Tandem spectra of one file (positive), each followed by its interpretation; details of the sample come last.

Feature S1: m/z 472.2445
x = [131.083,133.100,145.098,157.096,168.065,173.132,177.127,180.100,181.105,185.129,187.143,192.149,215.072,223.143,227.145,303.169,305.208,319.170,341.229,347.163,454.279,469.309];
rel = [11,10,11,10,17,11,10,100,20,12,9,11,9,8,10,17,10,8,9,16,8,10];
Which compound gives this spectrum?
By mass alone: 173.132 C13H17+, 168.065 C8H10NO3+, 133.100 C10H13+. No confident formula. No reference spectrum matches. Elutes at 313 s.

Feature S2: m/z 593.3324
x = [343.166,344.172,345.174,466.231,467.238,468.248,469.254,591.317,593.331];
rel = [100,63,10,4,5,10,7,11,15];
ann = ["","C19H24N2O4+•","","C26H32N3O5+","","C26H34N3O5+","","","precursor"]
Annotation?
Ion C33H45N4O6+, likely [M+H]+ of C33H44N4O6; structure open. Likely class: Tetrapyrroles and derivatives. Confidence 0.88. Elutes at 314 s.
Candidates for C33H44N4O6 [M+H]+, with the chance of each: CCC1=C(C)C(=O)NC1CC1=NC(=Cc2[nH]c(CC3NC(=O)C(CC)C3C)c(C)c2CCC(=O)O)C(CCC(=O)O)=C1C (in silico): 0.12 | CCC=C(C)C(Cc1[nH]c(C=C2N=C(CC3NC(=O)C(C)=C3CC)C(C)=C2CCC(=O)O)c(CCC(=O)O)c1C)NC=O: 0.04 | not listed: 0.84

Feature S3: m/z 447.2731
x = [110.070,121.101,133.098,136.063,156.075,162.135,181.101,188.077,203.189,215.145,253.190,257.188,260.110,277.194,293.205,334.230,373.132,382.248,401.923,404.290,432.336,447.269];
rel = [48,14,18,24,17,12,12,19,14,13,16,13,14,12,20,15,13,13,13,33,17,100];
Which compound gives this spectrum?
By mass alone: 156.075 C6H10N3O2+, 121.101 C9H13+, 110.070 C5H8N3+. Often a marker: 110.070 (histidine immonium); isomers are possible. No confident formula. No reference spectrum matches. Elutes at 323 s.

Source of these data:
Sample origin: Mus musculus
MS platform: maXis
Preparation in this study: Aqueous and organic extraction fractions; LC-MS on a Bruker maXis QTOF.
Extract: aqueous
Material: stool
Project: Mouse dataset
Keywords: Mouse
